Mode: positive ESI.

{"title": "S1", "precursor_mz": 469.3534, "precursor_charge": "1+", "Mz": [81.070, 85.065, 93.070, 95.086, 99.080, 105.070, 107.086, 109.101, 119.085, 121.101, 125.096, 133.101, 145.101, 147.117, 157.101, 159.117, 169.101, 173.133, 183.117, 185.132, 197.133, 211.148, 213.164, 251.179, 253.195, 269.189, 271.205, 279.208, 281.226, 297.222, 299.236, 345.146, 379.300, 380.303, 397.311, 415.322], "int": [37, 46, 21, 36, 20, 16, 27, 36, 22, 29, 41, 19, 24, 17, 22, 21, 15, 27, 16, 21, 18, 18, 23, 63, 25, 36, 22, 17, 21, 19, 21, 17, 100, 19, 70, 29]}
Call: Mass differences fit 3 H2O to 415.322. Fragments with one fitting formula: 173.133 C13H17+, 169.101 C13H13+, 159.117 C12H15+, 157.101 C12H13+, 147.117 C11H15+, 145.101 C11H13+, 133.101 C10H13+, 121.101 C9H13+, 119.085 C9H11+, 109.101 C8H13+, 107.086 C8H11+, 105.070 C8H9+, 99.080 C6H11O+, 95.086 C7H11+, 93.070 C7H9+, 85.065 C5H9O+, 81.070 C6H9+. Ranked ion formulas (unconfirmed): C27H49O6+ 0.32. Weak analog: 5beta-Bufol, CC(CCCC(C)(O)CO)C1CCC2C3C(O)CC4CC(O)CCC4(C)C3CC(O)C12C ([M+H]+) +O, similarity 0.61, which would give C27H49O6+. Retention 238 s.

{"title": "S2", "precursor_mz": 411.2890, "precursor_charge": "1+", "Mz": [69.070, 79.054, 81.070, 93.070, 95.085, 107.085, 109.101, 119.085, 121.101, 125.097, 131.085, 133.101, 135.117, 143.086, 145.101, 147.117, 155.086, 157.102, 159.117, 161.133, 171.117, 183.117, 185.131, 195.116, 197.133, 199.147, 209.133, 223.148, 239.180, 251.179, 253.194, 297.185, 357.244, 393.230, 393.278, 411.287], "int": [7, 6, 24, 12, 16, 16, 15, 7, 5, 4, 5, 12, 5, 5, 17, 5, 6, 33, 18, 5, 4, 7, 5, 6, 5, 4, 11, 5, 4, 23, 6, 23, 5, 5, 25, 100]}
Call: Likely formula C27H42O5 ([M+H-2H2O]+, ion C27H39O3+). Estimated probability 0.77. Retention 240 s.
Peaks: 69.070 C5H9+; 79.054 C6H7+; 81.070 C6H9+; 93.070 C7H9+; 95.085 C7H11+; 107.085 C8H11+; 109.101 C8H13+; 119.085 C9H11+; 121.101 C9H13+; 125.097 C8H13O+; 131.085 C10H11+; 133.101 C10H13+; 135.117 C10H15+; 143.086 C11H11+; 145.101 C11H13+; 147.117 C11H15+; 155.086 C12H11+; 157.102 C12H13+; 159.117 C12H15+; 161.133 C12H17+; 171.117 C13H15+; 183.117 C14H15+; 197.133 C15H17+; 199.147 C15H19+; 209.133 C16H17+; 223.148 C17H19+; 239.180 C18H23+; 251.179 C19H23+; 297.185 C20H25O2+; 357.244 C23H33O3+ (loss of C4H6); 393.278 C27H37O2+ (loss of H2O); 411.287 C27H39O3+ (precursor)

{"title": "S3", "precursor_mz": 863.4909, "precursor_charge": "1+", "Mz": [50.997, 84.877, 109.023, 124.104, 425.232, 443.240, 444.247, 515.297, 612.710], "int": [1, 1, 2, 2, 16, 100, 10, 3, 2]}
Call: Ion formula probably C48H72NaO12+. Estimated probability 0.83. Retention 240 s.
Peaks: 425.232 C26H33O5+; 443.240 C24H36NaO6+

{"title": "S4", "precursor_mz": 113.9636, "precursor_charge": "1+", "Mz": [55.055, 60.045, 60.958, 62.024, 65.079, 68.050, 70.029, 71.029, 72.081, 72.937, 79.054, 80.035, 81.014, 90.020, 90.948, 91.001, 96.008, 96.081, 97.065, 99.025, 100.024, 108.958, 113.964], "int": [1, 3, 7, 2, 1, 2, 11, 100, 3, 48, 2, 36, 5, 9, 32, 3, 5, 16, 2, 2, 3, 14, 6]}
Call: Unassigned. Retention 241 s.

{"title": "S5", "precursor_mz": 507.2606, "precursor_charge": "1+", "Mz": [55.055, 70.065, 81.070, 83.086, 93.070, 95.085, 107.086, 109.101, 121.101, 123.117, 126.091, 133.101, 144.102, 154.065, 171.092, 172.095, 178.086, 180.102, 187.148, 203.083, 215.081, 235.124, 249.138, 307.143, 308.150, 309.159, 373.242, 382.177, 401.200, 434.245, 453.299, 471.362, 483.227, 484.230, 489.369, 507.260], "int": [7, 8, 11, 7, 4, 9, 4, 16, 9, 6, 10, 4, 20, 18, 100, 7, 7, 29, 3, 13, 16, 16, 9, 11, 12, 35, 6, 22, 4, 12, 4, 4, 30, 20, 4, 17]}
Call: Ion formula probably C28H35N4O5+. Estimated probability 0.54. Retention 242 s.
Peaks: 55.055 C4H7+; 70.065 C4H8N+; 81.070 C6H9+; 83.086 C6H11+; 95.085 C7H11+; 109.101 C8H13+; 121.101 C9H13+; 123.117 C9H15+; 126.091 C7H12NO+; 144.102 C7H14NO2+; 154.065 C11H8N+; 171.092 C11H11N2+; 178.086 C10H12NO2+; 180.102 C10H14NO2+; 215.081 C12H11N2O2+; 249.138 C17H17N2+; 307.143 C19H19N2O2+; 308.150 C16H22NO5+; 309.159 C19H21N2O2+; 382.177 C21H24N3O4+; 434.245 C26H32N3O3+ (loss of C2H3NO2); 507.260 C28H35N4O5+ (precursor)

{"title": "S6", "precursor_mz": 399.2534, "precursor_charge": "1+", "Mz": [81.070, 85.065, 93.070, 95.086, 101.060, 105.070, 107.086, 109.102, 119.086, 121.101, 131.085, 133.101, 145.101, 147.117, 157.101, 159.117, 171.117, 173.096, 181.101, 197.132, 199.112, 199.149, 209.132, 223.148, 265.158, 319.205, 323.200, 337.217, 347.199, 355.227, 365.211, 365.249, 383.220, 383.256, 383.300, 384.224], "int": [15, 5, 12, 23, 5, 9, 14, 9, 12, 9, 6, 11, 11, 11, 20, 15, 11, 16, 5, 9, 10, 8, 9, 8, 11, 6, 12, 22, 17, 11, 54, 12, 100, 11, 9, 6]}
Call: Ion formula probably C25H35O4+. Estimated probability 0.53. Retention 244 s.
Candidates for C25H34O4 [M+H]+, with the chance of each: 0.07 20-(Acetyloxy)pregna-5,16,20-trien-3-yl acetate, C=C(OC(C)=O)C1=CCC2C3CC=C4CC(OC(C)=O)CCC4(C)C3CCC12C; 0.05 CC(=CC=CC(C)CCCC(C)C=C1OC(=O)C(C)=C1O)CCCc1ccoc1; 0.88 not listed
Peaks: 81.070 C6H9+; 85.065 C5H9O+; 93.070 C7H9+; 95.086 C7H11+; 101.060 C5H9O2+; 105.070 C8H9+; 107.086 C8H11+; 109.102 C8H13+; 119.086 C9H11+; 121.101 C9H13+; 131.085 C10H11+; 133.101 C10H13+; 145.101 C11H13+; 147.117 C11H15+; 157.101 C12H13+; 159.117 C12H15+; 171.117 C13H15+; 173.096 C12H13O+; 181.101 C14H13+; 197.132 C15H17+; 199.112 C14H15O+; 199.149 C15H19+; 209.132 C16H17+; 223.148 C17H19+; 265.158 C19H21O+; 319.205 C23H27O+ (loss of C2H8O3); 323.200 C22H27O2+ (loss of C3H8O2); 337.217 C23H29O2+ (loss of C2H6O2); 347.199 C24H27O2+ (loss of CH8O2); 355.227 C23H31O3+ (loss of C2H4O); 365.211 C24H29O3+ (loss of CH6O); 383.220 C24H31O4+ (loss of CH4)

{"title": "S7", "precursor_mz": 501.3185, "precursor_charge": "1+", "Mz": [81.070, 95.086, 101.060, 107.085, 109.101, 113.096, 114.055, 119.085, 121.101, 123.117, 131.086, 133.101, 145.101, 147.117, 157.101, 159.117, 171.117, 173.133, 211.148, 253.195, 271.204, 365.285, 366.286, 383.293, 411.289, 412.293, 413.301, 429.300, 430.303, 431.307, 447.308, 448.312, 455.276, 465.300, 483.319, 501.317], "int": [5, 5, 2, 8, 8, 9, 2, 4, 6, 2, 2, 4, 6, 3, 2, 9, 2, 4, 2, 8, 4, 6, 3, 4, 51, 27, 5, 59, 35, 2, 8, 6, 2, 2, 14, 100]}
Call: Ion formula probably C28H46NaO6+. Estimated probability 0.50. Retention 246 s.
Peaks: 81.070 C6H9+; 95.086 C7H11+; 107.085 C8H11+; 109.101 C8H13+; 113.096 C7H13O+; 119.085 C9H11+; 121.101 C9H13+; 133.101 C10H13+; 145.101 C11H13+; 147.117 C11H15+; 159.117 C12H15+; 173.133 C13H17+; 253.195 C19H25+; 271.204 C17H28NaO+; 365.285 C26H37O+; 411.289 C27H39O3+ (loss of CH7NaO3); 413.301 C25H42NaO3+ (loss of C3H4O3); 429.300 C27H41O4+ (loss of CH5NaO2); 430.303 C25H43NaO4+•; 447.308 C25H44NaO5+ (loss of C3H2O); 501.317 C28H46NaO6+ (precursor)

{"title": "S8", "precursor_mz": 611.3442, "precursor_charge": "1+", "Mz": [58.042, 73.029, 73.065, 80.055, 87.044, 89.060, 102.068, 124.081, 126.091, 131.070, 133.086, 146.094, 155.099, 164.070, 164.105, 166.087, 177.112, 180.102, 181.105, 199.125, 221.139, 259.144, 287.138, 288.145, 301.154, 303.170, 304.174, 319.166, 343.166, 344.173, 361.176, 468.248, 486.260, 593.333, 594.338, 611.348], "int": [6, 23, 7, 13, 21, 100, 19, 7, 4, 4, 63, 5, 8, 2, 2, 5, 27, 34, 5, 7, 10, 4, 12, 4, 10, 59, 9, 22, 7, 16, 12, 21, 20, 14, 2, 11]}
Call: Likely formula C33H46N4O7 ([M+H]+, ion C33H47N4O7+). A better scan would help confirm this. Estimated probability 0.80. Retention 246 s.
Peaks: 73.029 C3H5O2+; 73.065 C4H9O+; 87.044 C4H7O2+; 131.070 C6H11O3+; 166.087 C9H12NO2+; 180.102 C10H14NO2+; 287.138 C16H19N2O3+; 301.154 C17H21N2O3+; 303.170 C17H23N2O3+; 319.166 C17H23N2O4+; 343.166 C19H23N2O4+; 344.173 C19H24N2O4+•; 361.176 C19H25N2O5+; 468.248 C26H34N3O5+; 486.260 C26H36N3O6+; 593.333 C33H45N4O6+ (loss of H2O); 611.348 C33H47N4O7+ (precursor)

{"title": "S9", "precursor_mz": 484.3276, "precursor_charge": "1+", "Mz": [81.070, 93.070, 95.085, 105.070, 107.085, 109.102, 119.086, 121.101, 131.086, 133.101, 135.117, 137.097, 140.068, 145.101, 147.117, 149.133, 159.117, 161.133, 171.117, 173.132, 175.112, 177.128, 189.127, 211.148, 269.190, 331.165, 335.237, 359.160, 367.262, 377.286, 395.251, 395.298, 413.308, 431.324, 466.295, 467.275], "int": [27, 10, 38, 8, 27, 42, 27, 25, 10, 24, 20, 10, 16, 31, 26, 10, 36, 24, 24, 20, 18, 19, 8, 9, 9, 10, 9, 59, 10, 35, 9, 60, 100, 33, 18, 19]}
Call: Ion formula probably C26H46NO7+. Another ion of the same compound would help confirm this. Estimated probability 0.51. Retention 246 s.
Peaks: 81.070 C6H9+; 93.070 C7H9+; 95.085 C7H11+; 105.070 C8H9+; 107.085 C8H11+; 109.102 C8H13+; 119.086 C9H11+; 121.101 C9H13+; 131.086 C10H11+; 133.101 C10H13+; 135.117 C10H15+; 137.097 C9H13O+; 145.101 C11H13+; 147.117 C11H15+; 149.133 C11H17+; 159.117 C12H15+; 161.133 C12H17+; 171.117 C13H15+; 173.132 C13H17+; 175.112 C12H15O+; 177.128 C12H17O+; 189.127 C13H17O+; 211.148 C16H19+; 335.237 C24H31O+; 367.262 C25H35O2+

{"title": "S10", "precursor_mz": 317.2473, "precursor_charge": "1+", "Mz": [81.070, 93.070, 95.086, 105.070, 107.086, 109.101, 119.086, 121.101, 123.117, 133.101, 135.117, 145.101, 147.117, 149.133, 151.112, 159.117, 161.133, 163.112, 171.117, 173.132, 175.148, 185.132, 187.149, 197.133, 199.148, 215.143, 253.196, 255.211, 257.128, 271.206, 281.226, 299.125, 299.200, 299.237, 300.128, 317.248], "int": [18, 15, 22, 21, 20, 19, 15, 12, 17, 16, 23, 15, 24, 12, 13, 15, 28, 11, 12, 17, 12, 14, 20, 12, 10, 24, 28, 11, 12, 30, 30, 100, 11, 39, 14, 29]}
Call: The ion is C21H33O2+. Likely class: Steroids and steroid derivatives. Estimated probability 1.00. Retention 247 s.
Candidates, with the chance of each: 0.26 5beta-pregnan-3,20-dione, CC(=O)C1CCC2C3CCC4CC(=O)CCC4(C)C3CCC12C as [M+H]+; 0.07 pregn-20-yne-3,17-diol, (3alpha,5beta,17alpha)-, C#CC1(O)CCC2C3CCC4CC(O)CCC4(C)C3CCC21C as [M+H]+; 0.05 CC(=O)C1CCC2C3CC(O)C4CC(O)CCC4(C)C3CCC12C as [M+H-H2O]+; 0.03 CC12CCC(O)CC1CCC1C2CCC23CCC(=O)C2CCC13 as [M+H]+; 0.59 not listed
Peaks: 81.070 C6H9+; 93.070 C7H9+; 95.086 C7H11+; 105.070 C8H9+; 107.086 C8H11+; 109.101 C8H13+; 119.086 C9H11+; 121.101 C9H13+; 123.117 C9H15+; 133.101 C10H13+; 135.117 C10H15+; 145.101 C11H13+; 147.117 C11H15+; 149.133 C11H17+; 151.112 C10H15O+; 159.117 C12H15+; 161.133 C12H17+; 163.112 C11H15O+; 171.117 C13H15+; 173.132 C13H17+; 175.148 C13H19+; 185.132 C14H17+; 187.149 C14H19+; 199.148 C15H19+; 215.143 C15H19O+; 253.196 C19H25+ (loss of C2H8O2); 255.211 C19H27+ (loss of C2H6O2); 271.206 C19H27O+ (loss of C2H6O); 281.226 C21H29+ (loss of 2 H2O); 299.237 C21H31O+ (loss of H2O); 317.248 C21H33O2+ (precursor)

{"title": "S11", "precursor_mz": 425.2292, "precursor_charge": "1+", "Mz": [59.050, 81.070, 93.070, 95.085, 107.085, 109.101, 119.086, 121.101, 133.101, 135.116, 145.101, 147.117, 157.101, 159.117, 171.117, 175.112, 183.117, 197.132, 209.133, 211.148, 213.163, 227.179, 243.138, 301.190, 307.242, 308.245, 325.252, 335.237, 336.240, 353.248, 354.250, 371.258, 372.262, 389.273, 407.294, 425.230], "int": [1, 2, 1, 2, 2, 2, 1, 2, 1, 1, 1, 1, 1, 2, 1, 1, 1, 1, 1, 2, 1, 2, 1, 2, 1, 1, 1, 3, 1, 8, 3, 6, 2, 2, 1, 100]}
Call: Tentatively Dehydrocholic acid, CC(CCC(=O)O)C1CCC2C3C(=O)CC4CC(=O)CCC4(C)C3CC(=O)C12C or a related isomer (C24H34O5, [M+Na]+). Estimated probability 0.59. Retention 249 s.
Candidates for C24H34O5 [M+Na]+, with the chance of each: 0.11 Dehydrocholic acid, CC(CCC(=O)O)C1CCC2C3C(=O)CC4CC(=O)CCC4(C)C3CC(=O)C12C; 0.08 Telocinobufagin, CC12CCC(O)CC1(O)CCC1C2CCC2(C)C(c3ccc(=O)oc3)CCC12O; 0.08 Gamabufotalin, CC12CCC(O)CC1CCC1C2C(O)CC2(C)C(c3ccc(=O)oc3)CCC12O; 0.06 12alpha-hydroxybufalin, CC12CCC(O)CC1CCC1C2CC(O)C2(C)C(c3ccc(=O)oc3)CCC12O; 0.05 Bufogenin B, CC12CCC(O)CC1CCC1C2CCC2(C)C(c3ccc(=O)oc3)C(O)CC12O; 0.62 not listed
Peaks: 59.050 C3H7O+; 81.070 C6H9+; 93.070 C7H9+; 95.085 C7H11+; 107.085 C8H11+; 109.101 C8H13+; 119.086 C9H11+; 121.101 C9H13+; 133.101 C10H13+; 135.116 C10H15+; 145.101 C11H13+; 147.117 C11H15+; 157.101 C12H13+; 159.117 C12H15+; 171.117 C13H15+; 175.112 C12H15O+; 183.117 C14H15+; 197.132 C15H17+; 209.133 C16H17+; 211.148 C16H19+; 213.163 C16H21+; 227.179 C17H23+; 243.138 C16H19O2+; 307.242 C23H31+; 425.230 C24H34NaO5+ (precursor)

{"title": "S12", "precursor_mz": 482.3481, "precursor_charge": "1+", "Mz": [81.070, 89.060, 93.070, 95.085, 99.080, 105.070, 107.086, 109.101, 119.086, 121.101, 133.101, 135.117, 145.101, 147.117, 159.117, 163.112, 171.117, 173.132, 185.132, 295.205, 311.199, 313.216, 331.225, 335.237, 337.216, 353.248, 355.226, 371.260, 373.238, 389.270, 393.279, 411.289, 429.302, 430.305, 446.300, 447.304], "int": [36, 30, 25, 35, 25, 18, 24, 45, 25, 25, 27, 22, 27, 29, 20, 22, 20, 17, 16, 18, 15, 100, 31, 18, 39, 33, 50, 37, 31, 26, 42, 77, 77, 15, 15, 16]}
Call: The ion is C27H48NO6+. Likely class: Steroids and steroid derivatives. Estimated probability 0.99. Retention 249 s.
Peaks: 81.070 C6H9+; 93.070 C7H9+; 95.085 C7H11+; 99.080 C6H11O+; 105.070 C8H9+; 107.086 C8H11+; 109.101 C8H13+; 119.086 C9H11+; 121.101 C9H13+; 133.101 C10H13+; 135.117 C10H15+; 145.101 C11H13+; 147.117 C11H15+; 159.117 C12H15+; 163.112 C11H15O+; 171.117 C13H15+; 173.132 C13H17+; 185.132 C14H17+; 335.237 C24H31O+; 353.248 C24H33O2+; 371.260 C24H35O3+; 389.270 C24H37O4+ (loss of C3H11NO2); 393.279 C27H37O2+ (loss of H11NO4); 411.289 C27H39O3+ (loss of H9NO3); 429.302 C27H41O4+ (loss of 2 H2O + NH3)

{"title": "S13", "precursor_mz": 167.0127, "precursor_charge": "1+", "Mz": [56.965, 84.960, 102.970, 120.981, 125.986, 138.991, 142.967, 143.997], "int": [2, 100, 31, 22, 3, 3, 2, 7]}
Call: Reads as inorganic or metal-containing ion. Estimated probability 0.80. Retention 250 s.

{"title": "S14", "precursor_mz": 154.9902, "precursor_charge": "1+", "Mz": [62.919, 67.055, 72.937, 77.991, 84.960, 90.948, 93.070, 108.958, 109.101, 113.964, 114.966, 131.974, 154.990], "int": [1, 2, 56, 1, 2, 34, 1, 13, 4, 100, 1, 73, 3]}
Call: Reads as inorganic or metal-containing ion. Estimated probability 0.80. Retention 250 s.

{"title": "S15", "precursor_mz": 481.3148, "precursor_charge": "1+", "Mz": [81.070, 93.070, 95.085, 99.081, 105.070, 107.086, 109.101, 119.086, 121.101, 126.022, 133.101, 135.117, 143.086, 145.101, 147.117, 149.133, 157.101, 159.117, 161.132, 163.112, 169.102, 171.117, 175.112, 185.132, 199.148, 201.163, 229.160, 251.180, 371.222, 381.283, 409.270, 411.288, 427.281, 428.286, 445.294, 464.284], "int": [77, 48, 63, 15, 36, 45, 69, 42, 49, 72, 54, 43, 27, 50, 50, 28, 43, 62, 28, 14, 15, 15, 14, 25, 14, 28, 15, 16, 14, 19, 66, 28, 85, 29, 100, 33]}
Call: Ion formula probably C27H45O7+. Estimated probability 0.53. Retention 250 s.
Peaks: 81.070 C6H9+; 93.070 C7H9+; 95.085 C7H11+; 99.081 C6H11O+; 105.070 C8H9+; 107.086 C8H11+; 109.101 C8H13+; 119.086 C9H11+; 121.101 C9H13+; 133.101 C10H13+; 135.117 C10H15+; 143.086 C11H11+; 145.101 C11H13+; 147.117 C11H15+; 149.133 C11H17+; 157.101 C12H13+; 159.117 C12H15+; 161.132 C12H17+; 163.112 C11H15O+; 169.102 C13H13+; 171.117 C13H15+; 175.112 C12H15O+; 185.132 C14H17+; 199.148 C15H19+; 201.163 C15H21+; 251.180 C19H23+; 445.294 C27H41O5+ (loss of 2 H2O)

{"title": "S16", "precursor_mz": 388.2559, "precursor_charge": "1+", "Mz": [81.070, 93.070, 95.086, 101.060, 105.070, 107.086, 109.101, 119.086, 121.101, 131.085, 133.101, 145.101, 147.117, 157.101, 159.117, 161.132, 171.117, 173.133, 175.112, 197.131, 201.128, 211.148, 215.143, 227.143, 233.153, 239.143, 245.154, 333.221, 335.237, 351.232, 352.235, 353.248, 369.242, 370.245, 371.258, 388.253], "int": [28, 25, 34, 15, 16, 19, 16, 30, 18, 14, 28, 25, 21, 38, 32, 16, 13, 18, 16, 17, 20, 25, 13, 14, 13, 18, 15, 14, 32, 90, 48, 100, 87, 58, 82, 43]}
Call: The ion is C24H35O4+. What was isolated is the M+1 isotope of that ion. Estimated probability 0.93. Retention 251 s.

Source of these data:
Organism: Rattus norvegicus
MS platform: maXis
Preparation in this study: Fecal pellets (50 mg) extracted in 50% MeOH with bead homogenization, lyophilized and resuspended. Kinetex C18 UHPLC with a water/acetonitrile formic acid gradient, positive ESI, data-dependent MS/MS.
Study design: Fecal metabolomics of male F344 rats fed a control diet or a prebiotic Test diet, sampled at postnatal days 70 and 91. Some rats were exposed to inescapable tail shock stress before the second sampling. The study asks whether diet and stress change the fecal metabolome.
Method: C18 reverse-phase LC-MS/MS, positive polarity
Material: feces
Project: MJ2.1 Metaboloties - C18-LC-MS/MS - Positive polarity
